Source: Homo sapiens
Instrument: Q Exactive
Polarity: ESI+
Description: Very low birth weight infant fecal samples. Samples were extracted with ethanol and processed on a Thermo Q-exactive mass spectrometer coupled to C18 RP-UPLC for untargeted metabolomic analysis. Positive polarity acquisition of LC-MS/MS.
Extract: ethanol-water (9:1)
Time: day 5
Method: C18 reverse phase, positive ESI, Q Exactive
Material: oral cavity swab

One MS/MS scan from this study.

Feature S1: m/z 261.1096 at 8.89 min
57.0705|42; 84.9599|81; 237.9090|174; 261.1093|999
Reads as inorganic or metal-containing ion. This scan alone may not settle the call. Estimated probability 0.78.
